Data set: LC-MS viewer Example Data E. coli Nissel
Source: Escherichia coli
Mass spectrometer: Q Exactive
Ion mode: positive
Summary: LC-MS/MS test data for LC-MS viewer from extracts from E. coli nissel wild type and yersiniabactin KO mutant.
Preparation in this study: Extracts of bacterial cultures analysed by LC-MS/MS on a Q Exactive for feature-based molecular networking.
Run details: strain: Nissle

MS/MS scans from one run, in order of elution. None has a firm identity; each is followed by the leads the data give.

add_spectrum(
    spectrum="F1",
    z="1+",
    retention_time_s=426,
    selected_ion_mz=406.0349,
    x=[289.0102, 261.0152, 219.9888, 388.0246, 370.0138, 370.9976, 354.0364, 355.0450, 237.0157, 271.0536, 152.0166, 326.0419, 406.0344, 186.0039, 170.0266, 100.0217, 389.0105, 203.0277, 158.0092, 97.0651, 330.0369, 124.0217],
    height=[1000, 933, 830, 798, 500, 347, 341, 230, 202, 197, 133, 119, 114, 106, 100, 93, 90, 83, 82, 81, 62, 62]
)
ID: Likely formula C17H15N3O3S3 ([M+H]+, ion C17H16N3O3S3+). Estimated probability 0.79.
Fragment ions: m/z 406.0344 precursor; m/z 388.0246 C17H14N3O2S3+ (loss of H2O); m/z 370.9976 C17H11N2O2S3+ (loss of H2O + NH3); m/z 370.0138 C17H12N3OS3+ (loss of 2 H2O); m/z 355.0450 C17H13N3O2S2+•; m/z 354.0364 C17H12N3O2S2+ (loss of H4OS); m/z 330.0369 C15H12N3O2S2+ (loss of C2H4OS); m/z 326.0419 C16H12N3OS2+ (loss of CH4O2S); m/z 289.0102 C13H9N2O2S2+ (loss of C4H7NOS); m/z 271.0536 C14H11N2O2S+ (loss of C3H5NOS2); m/z 261.0152 C12H9N2OS2+ (loss of C5H7NO2S); m/z 237.0157 C10H9N2OS2+ (loss of C7H7NO2S); m/z 219.9888 C10H6NOS2+ (loss of C7H10N2O2S); m/z 203.0277 C10H7N2OS+; m/z 186.0039 C7H8NOS2+; m/z 170.0266 C7H8NO2S+; m/z 158.0092 C6H8NS2+; m/z 152.0166 C7H6NOS+; m/z 124.0217 C6H6NS+; m/z 100.0217 C4H6NS+; m/z 97.0651 C6H9O+

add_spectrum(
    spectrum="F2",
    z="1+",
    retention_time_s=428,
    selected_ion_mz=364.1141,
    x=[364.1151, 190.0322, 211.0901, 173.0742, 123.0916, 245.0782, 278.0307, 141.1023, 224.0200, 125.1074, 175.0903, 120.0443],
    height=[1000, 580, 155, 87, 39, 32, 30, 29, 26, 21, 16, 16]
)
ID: Likely formula C17H21N3O2S2 ([M+H]+, ion C17H22N3O2S2+). Estimated probability 0.85.
Fragment ions: m/z 364.1151 precursor; m/z 278.0307 C13H12NO2S2+ (loss of C4H10N2); m/z 245.0782 C10H17N2OS2+ (loss of C7H5NO); m/z 224.0200 C10H10NOS2+ (loss of C7H12N2O); m/z 211.0901 C10H15N2OS+ (loss of C7H7NOS); m/z 190.0322 C10H8NOS+ (loss of C7H14N2OS); m/z 173.0742 C7H13N2OS+ (loss of C10H9NOS); m/z 141.1023 C7H13N2O+; m/z 123.0916 C7H11N2+

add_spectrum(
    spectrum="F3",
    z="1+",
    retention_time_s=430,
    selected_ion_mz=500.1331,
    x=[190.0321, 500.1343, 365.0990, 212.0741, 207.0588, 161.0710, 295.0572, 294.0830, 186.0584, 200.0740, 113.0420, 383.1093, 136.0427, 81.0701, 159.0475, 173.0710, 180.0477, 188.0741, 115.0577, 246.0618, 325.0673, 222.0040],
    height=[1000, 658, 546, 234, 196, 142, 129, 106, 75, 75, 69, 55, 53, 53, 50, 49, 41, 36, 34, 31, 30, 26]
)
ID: Likely formula C21H29N3O5S3 ([M+H]+, ion C21H30N3O5S3+). Estimated probability 0.75.
Fragment ions: m/z 500.1343 precursor; m/z 383.1093 C17H23N2O4S2+ (loss of C4H7NOS); m/z 365.0990 C17H21N2O3S2+ (loss of C4H9NO2S); m/z 295.0572 C13H15N2O2S2+; m/z 294.0830 C11H20NO4S2+; m/z 212.0741 C10H14NO2S+; m/z 207.0588 C10H11N2OS+; m/z 200.0740 C9H14NO2S+; m/z 190.0321 C10H8NOS+; m/z 186.0584 C8H12NO2S+; m/z 180.0477 C9H10NOS+; m/z 173.0710 C10H9N2O+; m/z 161.0710 C9H9N2O+; m/z 159.0475 C7H11O2S+; m/z 136.0427 C4H10NO2S+; m/z 113.0420 C6H9S+; m/z 81.0701 C6H9+

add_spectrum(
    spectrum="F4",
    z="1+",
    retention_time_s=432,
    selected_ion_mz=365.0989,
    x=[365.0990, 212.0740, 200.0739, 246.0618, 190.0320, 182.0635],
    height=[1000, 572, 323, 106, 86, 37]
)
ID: Tentative composition C17H21N2O3S2+. Estimated probability 0.80.
Fragment ions: m/z 365.0990 precursor; m/z 246.0618 C10H16NO2S2+ (loss of C7H5NO); m/z 212.0740 C10H14NO2S+ (loss of C7H7NOS); m/z 200.0739 C9H14NO2S+ (loss of C8H7NOS); m/z 190.0320 C10H8NOS+ (loss of C7H13NO2S); m/z 182.0635 C9H12NOS+ (loss of C8H9NO2S)

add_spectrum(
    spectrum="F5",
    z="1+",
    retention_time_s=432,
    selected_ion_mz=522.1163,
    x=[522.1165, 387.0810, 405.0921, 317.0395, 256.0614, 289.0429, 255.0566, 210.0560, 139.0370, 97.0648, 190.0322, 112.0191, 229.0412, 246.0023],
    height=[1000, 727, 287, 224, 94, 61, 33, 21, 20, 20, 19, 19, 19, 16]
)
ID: Likely formula C21H29N3O5S3 ([M+Na]+, ion C21H29N3NaO5S3+). Likely class: Carboxylic acids and derivatives. Estimated probability 0.89.
Fragment ions: m/z 522.1165 precursor; m/z 405.0921 C17H22N2NaO4S2+ (loss of C4H7NOS); m/z 387.0810 C17H20N2NaO3S2+ (loss of C4H9NO2S); m/z 317.0395 C13H14N2NaO2S2+; m/z 289.0429 C12H14N2NaOS2+; m/z 255.0566 C12H12N2NaOS+

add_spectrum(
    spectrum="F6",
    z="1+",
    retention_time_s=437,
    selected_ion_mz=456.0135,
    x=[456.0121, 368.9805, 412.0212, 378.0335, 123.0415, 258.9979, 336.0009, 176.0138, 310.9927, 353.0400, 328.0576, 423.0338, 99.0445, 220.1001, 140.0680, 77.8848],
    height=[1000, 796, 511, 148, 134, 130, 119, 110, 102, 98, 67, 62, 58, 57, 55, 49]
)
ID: Tentative composition C18H15N3NaO4S3+. Another ion of the same compound would help confirm this. Estimated probability 0.52.
Fragment ions: m/z 456.0121 precursor; m/z 412.0212 C17H15N3NaO2S3+ (loss of CO2); m/z 378.0335 C17H13N3NaO2S2+ (loss of CH2O2S); m/z 368.9805 C15H10N2NaO2S3+ (loss of C3H5NO2); m/z 336.0009 C15H9N2NaO2S2+•; m/z 328.0576 C16H14N3OS2+ (loss of C2HNaO3S); m/z 310.9927 C13H8N2NaO2S2+ (loss of C5H7NO2S); m/z 258.9979 C10H8N2NaOS2+ (loss of C8H7NO3S); m/z 123.0415 C5H8NaO2+; m/z 99.0445 C5H7O2+

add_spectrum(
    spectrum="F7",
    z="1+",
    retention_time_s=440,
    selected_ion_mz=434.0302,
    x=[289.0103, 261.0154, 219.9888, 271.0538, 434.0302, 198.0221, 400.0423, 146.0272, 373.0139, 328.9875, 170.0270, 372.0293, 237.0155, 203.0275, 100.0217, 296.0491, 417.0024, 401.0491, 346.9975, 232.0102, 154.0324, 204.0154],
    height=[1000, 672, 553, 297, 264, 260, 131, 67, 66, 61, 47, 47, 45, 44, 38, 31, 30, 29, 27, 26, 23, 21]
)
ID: Likely formula C18H15N3O4S3 ([M+H]+, ion C18H16N3O4S3+). Estimated probability 0.80.
Fragment ions: m/z 434.0302 precursor; m/z 400.0423 C18H14N3O4S2+ (loss of H2S); m/z 373.0139 C17H13N2O2S3+ (loss of CH3NO2); m/z 372.0293 C17H14N3OS3+ (loss of CH2O3); m/z 328.9875 C15H9N2OS3+ (loss of C3H7NO3); m/z 289.0103 C13H9N2O2S2+ (loss of C5H7NO2S); m/z 271.0538 C14H11N2O2S+ (loss of C4H5NO2S2); m/z 261.0154 C12H9N2OS2+ (loss of C6H7NO3S); m/z 237.0155 C10H9N2OS2+ (loss of C8H7NO3S); m/z 219.9888 C10H6NOS2+; m/z 203.0275 C10H7N2OS+; m/z 198.0221 C8H8NO3S+; m/z 170.0270 C7H8NO2S+; m/z 146.0272 C5H8NO2S+
Chance of each structure for C18H15N3O4S3 [M+H]+: O=C(O)C1CSC(CC(=O)C2CSC(c3csc(-c4ccccc4O)n3)=N2)=N1 (in silico) (0.16); not listed (0.84)

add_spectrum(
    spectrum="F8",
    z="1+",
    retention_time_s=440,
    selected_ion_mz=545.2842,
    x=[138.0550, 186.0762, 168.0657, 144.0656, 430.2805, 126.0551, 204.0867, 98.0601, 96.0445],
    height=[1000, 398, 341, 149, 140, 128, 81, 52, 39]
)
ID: Likely formula C22H42NO11P ([M+NH4]+, ion C22H46N2O11P+). Estimated probability 0.75.
Fragment ions: m/z 204.0867 C8H14NO5+; m/z 186.0762 C8H12NO4+; m/z 168.0657 C8H10NO3+; m/z 144.0656 C6H10NO3+; m/z 138.0550 C7H8NO2+; m/z 126.0551 C6H8NO2+; m/z 98.0601 C5H8NO+
Chance of each structure for C22H42NO11P [M+NH4]+: CCCCCCCCCCCC(O)CC(=O)OC1C(O)C(CO)OC(OP(=O)(O)O)C1NC(C)=O (0.28); not listed (0.72)

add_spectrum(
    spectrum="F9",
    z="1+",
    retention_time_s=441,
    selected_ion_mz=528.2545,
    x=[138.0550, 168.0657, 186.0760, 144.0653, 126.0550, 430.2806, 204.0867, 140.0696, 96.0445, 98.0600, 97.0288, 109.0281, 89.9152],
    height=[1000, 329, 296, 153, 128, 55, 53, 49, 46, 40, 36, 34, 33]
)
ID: Tentative composition C22H43NO11P+. Another ion of the same compound would help confirm this. Estimated probability 0.58.
Fragment ions: m/z 430.2806 C22H40NO7+ (loss of H3PO4); m/z 204.0867 C8H14NO5+; m/z 186.0760 C8H12NO4+; m/z 168.0657 C8H10NO3+; m/z 144.0653 C6H10NO3+; m/z 138.0550 C7H8NO2+; m/z 126.0550 C6H8NO2+; m/z 98.0600 C5H8NO+; m/z 96.0445 C5H6NO+

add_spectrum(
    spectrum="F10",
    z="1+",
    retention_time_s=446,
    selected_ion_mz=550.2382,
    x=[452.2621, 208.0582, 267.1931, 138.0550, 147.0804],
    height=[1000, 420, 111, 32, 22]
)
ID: Likely formula C22H42NO11P ([M+Na]+, ion C22H42NNaO11P+). Another ion of the same compound would help confirm this. Estimated probability 0.70.
Fragment ions: m/z 452.2621 C22H39NNaO7+ (loss of H3PO4); m/z 267.1931 C14H28NaO3+; m/z 208.0582 C8H11NNaO4+

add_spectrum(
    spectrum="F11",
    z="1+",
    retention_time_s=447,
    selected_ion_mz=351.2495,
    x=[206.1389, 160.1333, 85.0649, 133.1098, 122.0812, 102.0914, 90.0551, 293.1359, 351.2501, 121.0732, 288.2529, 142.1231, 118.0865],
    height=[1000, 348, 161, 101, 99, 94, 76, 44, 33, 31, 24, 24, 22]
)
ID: Formula candidates: C16H35N2O6+, score 0.32. Fragments with one fitting formula: 160.1333 C8H18NO2+, 122.0812 C4H12NO3+, 102.0914 C5H12NO+, 90.0551 C3H8NO2+, 85.0649 C5H9O+.

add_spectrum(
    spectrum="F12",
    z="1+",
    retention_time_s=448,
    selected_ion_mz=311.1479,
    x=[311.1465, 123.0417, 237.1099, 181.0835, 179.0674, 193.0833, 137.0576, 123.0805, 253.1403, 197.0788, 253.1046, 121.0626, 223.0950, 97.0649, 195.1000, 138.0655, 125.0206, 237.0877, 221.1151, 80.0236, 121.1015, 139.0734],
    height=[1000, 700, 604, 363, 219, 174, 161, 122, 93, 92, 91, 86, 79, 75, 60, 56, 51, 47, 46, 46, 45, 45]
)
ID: Likely formula C14H24O6 ([M+Na]+, ion C14H24NaO6+). Estimated probability 0.86.
Fragment ions: m/z 311.1465 precursor; m/z 253.1403 C12H22NaO4+ (loss of C2H2O2); m/z 253.1046 C11H18NaO5+ (loss of C3H6O); m/z 237.1099 C11H18NaO4+ (loss of C3H6O2); m/z 223.0950 C10H16NaO4+ (loss of C4H8O2); m/z 221.1151 C11H18NaO3+ (loss of C3H6O3); m/z 197.0788 C8H14NaO4+ (loss of C6H10O2); m/z 195.1000 C9H16NaO3+ (loss of C5H8O3); m/z 193.0833 C9H14NaO3+ (loss of C5H10O3); m/z 181.0835 C8H14NaO3+ (loss of C6H10O3); m/z 179.0674 C8H12NaO3+ (loss of C6H12O3); m/z 139.0734 C6H12NaO2+ (loss of C8H12O4); m/z 137.0576 C6H10NaO2+ (loss of C8H14O4); m/z 125.0206 C4H6NaO3+ (loss of C10H18O3); m/z 123.0805 C8H11O+ (loss of C6H13NaO5); m/z 123.0417 C5H8NaO2+ (loss of C9H16O4); m/z 121.1015 C9H13+ (loss of C5H11NaO6); m/z 121.0626 C6H10NaO+ (loss of C8H14O5); m/z 97.0649 C6H9O+

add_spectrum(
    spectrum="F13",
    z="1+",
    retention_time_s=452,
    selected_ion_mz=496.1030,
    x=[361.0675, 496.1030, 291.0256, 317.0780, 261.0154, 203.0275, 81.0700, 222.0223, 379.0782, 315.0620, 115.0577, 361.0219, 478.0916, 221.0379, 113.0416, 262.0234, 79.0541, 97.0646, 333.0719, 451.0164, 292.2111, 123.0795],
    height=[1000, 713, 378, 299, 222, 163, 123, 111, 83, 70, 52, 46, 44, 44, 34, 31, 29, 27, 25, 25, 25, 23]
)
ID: Tentative composition C21H26N3O5S3+. Estimated probability 0.69.
Fragment ions: m/z 496.1030 precursor; m/z 478.0916 C21H24N3O4S3+ (loss of H2O); m/z 379.0782 C17H19N2O4S2+ (loss of C4H7NOS); m/z 361.0675 C17H17N2O3S2+ (loss of C4H9NO2S); m/z 317.0780 C16H17N2OS2+ (loss of C5H9NO4S); m/z 315.0620 C16H15N2OS2+ (loss of C5H11NO4S); m/z 291.0256 C13H11N2O2S2+; m/z 261.0154 C12H9N2OS2+; m/z 222.0223 C10H8NO3S+; m/z 203.0275 C10H7N2OS+; m/z 115.0577 C6H11S+; m/z 81.0700 C6H9+

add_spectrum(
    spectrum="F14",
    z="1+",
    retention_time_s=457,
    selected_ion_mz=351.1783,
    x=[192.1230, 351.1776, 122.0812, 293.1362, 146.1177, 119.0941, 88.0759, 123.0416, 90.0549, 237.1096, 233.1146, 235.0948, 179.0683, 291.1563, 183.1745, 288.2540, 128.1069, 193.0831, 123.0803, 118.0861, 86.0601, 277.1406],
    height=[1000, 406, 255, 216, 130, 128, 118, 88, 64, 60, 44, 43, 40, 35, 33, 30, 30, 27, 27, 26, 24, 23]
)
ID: Tentative composition C17H28NaO6+. A better scan would help confirm this. Much of the strong signal is not assigned to this ion.

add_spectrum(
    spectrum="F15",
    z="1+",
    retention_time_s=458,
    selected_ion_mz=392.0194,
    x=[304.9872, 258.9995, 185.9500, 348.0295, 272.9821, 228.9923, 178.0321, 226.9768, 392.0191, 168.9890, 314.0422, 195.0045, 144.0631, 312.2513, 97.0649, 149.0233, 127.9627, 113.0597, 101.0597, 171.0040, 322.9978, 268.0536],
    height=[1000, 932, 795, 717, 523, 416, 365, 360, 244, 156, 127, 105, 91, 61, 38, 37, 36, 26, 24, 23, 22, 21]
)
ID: Tentative composition C16H14N3O3S3+. Estimated probability 0.58.
Fragment ions: m/z 392.0191 precursor; m/z 348.0295 C15H14N3OS3+ (loss of CO2); m/z 314.0422 C15H12N3OS2+ (loss of CH2O2S); m/z 304.9872 C13H9N2OS3+ (loss of C3H5NO2); m/z 272.9821 C9H9N2O2S3+ (loss of C7H5NO); m/z 258.9995 C12H7N2OS2+ (loss of C4H7NO2S); m/z 228.9923 C8H9N2S3+ (loss of C8H5NO3); m/z 226.9768 C8H7N2S3+ (loss of C8H7NO3); m/z 195.0045 C8H7N2S2+ (loss of C8H7NO3S); m/z 178.0321 C9H8NOS+; m/z 168.9890 C6H5N2S2+
Chance of each structure for C16H13N3O3S3 [M+H]+: O=C(O)C1CSC(c2csc(C3CSC(c4ccccc4O)=N3)n2)=N1 (in silico) (0.18); not listed (0.82)
